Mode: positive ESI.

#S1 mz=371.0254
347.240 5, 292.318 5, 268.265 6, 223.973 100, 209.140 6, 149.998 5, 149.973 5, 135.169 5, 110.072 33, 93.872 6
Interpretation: Likely inorganic or metal-containing ion. Confidence 0.80. RT = 6.1 min Energy setting: 35.

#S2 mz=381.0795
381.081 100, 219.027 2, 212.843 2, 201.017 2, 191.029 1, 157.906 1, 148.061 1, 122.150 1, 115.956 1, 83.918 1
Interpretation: The ion is C15H18NaO10+. A better scan would help confirm this. RT = 6.1 min Energy setting: 35.

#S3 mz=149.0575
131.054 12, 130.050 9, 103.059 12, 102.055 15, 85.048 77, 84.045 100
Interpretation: Unassigned. The spectrum may be mixed. RT = 6.1 min Energy setting: 35.

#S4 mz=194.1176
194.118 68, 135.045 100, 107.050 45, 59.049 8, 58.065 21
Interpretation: Likely formula C11H16NO2 ([M]+, ion C11H16NO2+). Confidence 0.86. RT = 6.1 min Energy setting: 35.
Annotated peaks: 194.118 precursor | 135.045 C8H7O2+ (C3H9N lost) | 107.050 C7H7O+ (C4H9NO lost) | 59.049 C3H7O+ | 58.065 C3H8N+
Ranked candidates for C11H16NO2 [M]+: (4-carboxyphenyl)methyl-trimethylazanium, C[N+](C)(C)Cc1ccc(C(=O)O)cc1 (56%) | (3-carboxyphenyl)methyl-trimethylazanium, C[N+](C)(C)Cc1cccc(C(=O)O)c1 (6%) | something else (38%)

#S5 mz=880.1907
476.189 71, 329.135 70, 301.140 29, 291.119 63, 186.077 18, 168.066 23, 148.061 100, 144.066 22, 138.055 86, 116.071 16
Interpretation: [M+H]+ of C28H43N5O23P2; a weak lead is UDP-N-acetylmuramoyl-alanyl-glutamate, CC(=O)NC1C(OP(=O)(O)OP(=O)(O)OCC2OC(n3ccc(=O)[nH]c3=O)C(O)C2O)OC(CO)C(O)C1OC(C)C(=O)NC(C)C(=O)NC(CCC(=O)O)C(=O)O or something close to it. Confidence 0.53. RT = 6.1 min Energy setting: 35.
Annotated peaks: 301.140 C13H21N2O6+ | 148.061 C5H10NO4+ | 144.066 C6H10NO3+ | 116.071 C5H10NO2+
Ranked candidates for C28H43N5O23P2 [M+H]+: UDP-N-acetylmuramoyl-alanyl-glutamate, CC(=O)NC1C(OP(=O)(O)OP(=O)(O)OCC2OC(n3ccc(=O)[nH]c3=O)C(O)C2O)OC(CO)C(O)C1OC(C)C(=O)NC(C)C(=O)NC(CCC(=O)O)C(=O)O (53%) | something else (47%)

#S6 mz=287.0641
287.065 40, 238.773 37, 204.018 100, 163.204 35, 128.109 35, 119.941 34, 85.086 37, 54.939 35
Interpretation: The ion is C9H16KN2O6+. Another ion of the same compound would help confirm this. RT = 6.1 min Energy setting: 35.

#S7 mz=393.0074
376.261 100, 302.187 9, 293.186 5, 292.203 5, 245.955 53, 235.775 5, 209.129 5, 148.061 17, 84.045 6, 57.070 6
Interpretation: Not annotated. RT = 6.1 min Energy setting: 35.

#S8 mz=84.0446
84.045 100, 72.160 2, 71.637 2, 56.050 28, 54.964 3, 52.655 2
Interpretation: The ion is C4H6NO+. May be an in-source fragment. Confidence 0.98. RT = 6.1 min Energy setting: 35.
Annotated peaks: 84.045 precursor | 56.050 C3H6N+ (CO lost)

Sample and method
Species: Vibrio cholerae
MS platform: Thermo Fusion Orbitrap
Method: hilic pos
Material: bacterial cells
Strain: N16961 background
Project: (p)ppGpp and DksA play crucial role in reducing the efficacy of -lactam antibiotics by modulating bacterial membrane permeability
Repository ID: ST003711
